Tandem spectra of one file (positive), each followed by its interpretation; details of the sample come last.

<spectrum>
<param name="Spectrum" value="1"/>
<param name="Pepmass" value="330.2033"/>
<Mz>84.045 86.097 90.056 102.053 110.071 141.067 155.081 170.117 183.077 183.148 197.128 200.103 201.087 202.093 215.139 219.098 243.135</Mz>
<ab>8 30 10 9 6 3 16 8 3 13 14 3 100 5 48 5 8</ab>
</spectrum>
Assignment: Best ion formula, uncertain: C15H28N3O5+. Another ion of the same compound would help confirm this. Confidence 0.60. Retention time: 0.6 min.
Annotated peaks: 243.135 C11H19N2O4+ loss of C4H9NO; 219.098 C8H15N2O5+ loss of C7H13N; 215.139 C10H19N2O3+ loss of C5H9NO2; 201.087 C8H13N2O4+ loss of C7H15NO; 197.128 C10H17N2O2+ loss of C5H11NO3; 183.148 C10H19N2O+ loss of C5H9NO4; 170.117 C9H16NO2+ loss of C6H12N2O3; 155.081 C7H11N2O2+ loss of C8H17NO3; 110.071 C5H8N3+; 90.056 C3H8NO2+; 86.097 C5H12N+; 84.045 C4H6NO+

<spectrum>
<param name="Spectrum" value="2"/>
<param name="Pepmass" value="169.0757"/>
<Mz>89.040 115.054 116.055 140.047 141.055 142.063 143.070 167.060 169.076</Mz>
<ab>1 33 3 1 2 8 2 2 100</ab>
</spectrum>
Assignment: Best ion formula, uncertain: C11H9N2+. The call may need more than this one scan. Confidence 0.59. Retention time: 2.9 min.
Annotated peaks: 169.076 C11H9N2+ precursor; 115.054 C9H7+ loss of C2H2N2
Chance of each structure for C11H8N2 [M+H]+: 0.34 Norharman, c1ccc2c(c1)[nH]c1cnccc12; 0.66 something else

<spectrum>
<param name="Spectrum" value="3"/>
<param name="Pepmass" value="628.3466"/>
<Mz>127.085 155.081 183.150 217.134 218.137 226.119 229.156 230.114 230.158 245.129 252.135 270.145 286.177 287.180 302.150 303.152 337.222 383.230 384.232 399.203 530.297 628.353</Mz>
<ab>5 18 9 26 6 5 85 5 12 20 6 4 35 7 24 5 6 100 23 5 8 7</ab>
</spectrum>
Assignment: Best ion formula, uncertain: C32H47N6O7+. The selected precursor is its M+1 isotope peak. Confidence 0.61. Retention time: 4.2 min.

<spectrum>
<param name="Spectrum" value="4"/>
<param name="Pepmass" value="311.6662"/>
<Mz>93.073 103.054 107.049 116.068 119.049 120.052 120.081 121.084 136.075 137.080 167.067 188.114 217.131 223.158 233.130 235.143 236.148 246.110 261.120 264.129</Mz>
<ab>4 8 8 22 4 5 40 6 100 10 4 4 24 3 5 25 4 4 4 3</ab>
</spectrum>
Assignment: Small ions: 103.054 C8H7+. Retention time: 4.4 min.

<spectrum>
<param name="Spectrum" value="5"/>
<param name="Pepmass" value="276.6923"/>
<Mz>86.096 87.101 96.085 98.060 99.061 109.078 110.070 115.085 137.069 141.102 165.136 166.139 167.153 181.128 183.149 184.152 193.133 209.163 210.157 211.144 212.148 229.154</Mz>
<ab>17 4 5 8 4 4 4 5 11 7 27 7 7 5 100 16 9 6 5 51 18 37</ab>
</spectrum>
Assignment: Not annotated. Retention time: 4.8 min.

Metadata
Source: Staphylococcus aureus
Acquired on: impact
Method: positive polarity, MS2
Strain: TCH1516
Medium: CA-MHB
Time: 4.0 h
Project: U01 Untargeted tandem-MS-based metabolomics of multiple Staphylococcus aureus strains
